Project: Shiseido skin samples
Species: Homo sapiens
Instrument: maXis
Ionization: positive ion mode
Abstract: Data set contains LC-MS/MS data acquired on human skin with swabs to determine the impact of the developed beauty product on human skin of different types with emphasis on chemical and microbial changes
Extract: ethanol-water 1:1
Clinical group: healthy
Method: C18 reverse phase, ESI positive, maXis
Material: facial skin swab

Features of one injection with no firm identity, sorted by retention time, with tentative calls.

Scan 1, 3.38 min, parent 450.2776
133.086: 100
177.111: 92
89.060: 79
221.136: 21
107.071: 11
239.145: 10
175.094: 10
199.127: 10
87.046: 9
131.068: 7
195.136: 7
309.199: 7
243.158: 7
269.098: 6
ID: Low-mass fragments fit 89.060 C4H9O2+, 87.046 C4H7O2+.

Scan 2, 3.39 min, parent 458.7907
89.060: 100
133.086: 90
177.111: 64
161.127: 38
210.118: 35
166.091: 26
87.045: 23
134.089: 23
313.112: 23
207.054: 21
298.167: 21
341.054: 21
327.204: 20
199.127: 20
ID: Low-mass fragments fit 89.060 C4H9O2+, 87.045 C4H7O2+.

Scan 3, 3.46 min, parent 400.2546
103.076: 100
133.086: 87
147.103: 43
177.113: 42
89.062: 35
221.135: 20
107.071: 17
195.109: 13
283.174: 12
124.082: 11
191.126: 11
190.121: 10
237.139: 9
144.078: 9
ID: Ion formula probably C17H38NO9+. Confidence 0.61.
Peak formulas, by exact mass: m/z 103.076 C5H11O2+; m/z 107.071 C4H11O3+; m/z 133.086 C6H13O3+; m/z 147.103 C7H15O3+; m/z 177.113 C8H17O4+; m/z 190.121 C12H16NO+; m/z 191.126 C9H19O4+; m/z 283.174 C12H27O7+
Possible structures for C17H37NO9 [M+H]+ (probability): 45% COCCOCCOCCOCCOCCOCCOCCOCCON; 55% other

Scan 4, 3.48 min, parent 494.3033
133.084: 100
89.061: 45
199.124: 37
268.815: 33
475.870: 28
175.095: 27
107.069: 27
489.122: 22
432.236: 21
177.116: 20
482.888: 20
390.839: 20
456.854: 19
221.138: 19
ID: Low-mass fragments fit 107.069 C4H11O3+, 89.061 C4H9O2+.

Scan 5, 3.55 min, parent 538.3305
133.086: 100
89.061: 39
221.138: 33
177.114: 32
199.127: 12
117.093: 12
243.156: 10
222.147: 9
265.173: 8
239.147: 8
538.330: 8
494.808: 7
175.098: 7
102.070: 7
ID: Low-mass fragments fit 117.093 C6H13O2+, 89.061 C4H9O2+.

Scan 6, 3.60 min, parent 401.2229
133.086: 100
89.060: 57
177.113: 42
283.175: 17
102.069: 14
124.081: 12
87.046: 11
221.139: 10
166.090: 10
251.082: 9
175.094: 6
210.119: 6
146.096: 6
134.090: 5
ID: Low-mass fragments fit 89.060 C4H9O2+, 87.046 C4H7O2+.

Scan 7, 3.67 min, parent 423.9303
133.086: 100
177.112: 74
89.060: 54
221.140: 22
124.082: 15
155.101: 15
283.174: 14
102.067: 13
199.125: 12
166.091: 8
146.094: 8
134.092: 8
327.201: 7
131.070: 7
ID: Low-mass fragments fit 89.060 C4H9O2+.

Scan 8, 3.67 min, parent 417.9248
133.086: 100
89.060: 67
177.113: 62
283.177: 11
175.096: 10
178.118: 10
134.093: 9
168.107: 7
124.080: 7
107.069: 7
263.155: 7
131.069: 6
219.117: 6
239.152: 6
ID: Low-mass fragments fit 107.069 C4H11O3+, 89.060 C4H9O2+.

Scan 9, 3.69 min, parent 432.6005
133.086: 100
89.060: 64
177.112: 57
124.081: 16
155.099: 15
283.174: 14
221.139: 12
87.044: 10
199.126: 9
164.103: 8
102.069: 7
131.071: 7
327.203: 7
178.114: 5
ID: Low-mass fragments fit 89.060 C4H9O2+, 87.044 C4H7O2+.

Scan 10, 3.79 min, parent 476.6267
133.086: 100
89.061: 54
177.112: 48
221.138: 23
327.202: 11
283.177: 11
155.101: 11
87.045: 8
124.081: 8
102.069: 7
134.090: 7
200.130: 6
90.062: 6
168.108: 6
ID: Low-mass fragments fit 89.061 C4H9O2+, 87.045 C4H7O2+.

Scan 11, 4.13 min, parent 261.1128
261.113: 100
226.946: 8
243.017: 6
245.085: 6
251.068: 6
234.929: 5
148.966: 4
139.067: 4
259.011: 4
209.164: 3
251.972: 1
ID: Ion formula probably C13H18NaO4+. This scan alone may not settle the call.

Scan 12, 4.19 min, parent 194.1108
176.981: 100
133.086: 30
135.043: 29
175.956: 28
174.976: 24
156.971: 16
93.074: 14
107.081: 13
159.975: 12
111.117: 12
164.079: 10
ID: Reads as inorganic or metal-containing ion. This scan alone may not settle the call. Confidence 0.59.

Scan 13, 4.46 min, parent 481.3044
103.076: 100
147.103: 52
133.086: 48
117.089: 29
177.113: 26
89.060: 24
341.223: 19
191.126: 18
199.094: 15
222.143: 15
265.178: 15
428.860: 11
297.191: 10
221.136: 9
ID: Low-mass fragments fit 89.060 C4H9O2+.

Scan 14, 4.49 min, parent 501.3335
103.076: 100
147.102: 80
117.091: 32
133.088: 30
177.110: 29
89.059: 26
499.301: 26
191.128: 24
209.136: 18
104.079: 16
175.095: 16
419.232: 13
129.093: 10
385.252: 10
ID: Ion formula probably C23H49O11+. Confidence 0.68.
Peak formulas, by exact mass: m/z 89.059 C4H9O2+; m/z 103.076 C5H11O2+; m/z 117.091 C6H13O2+; m/z 133.088 C6H13O3+; m/z 147.102 C7H15O3+; m/z 175.095 C8H15O4+; m/z 191.128 C9H19O4+

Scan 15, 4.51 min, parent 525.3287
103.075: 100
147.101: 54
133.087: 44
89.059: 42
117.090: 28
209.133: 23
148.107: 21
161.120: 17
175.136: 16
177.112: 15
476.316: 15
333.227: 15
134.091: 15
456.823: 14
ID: Low-mass fragments fit 89.059 C4H9O2+.
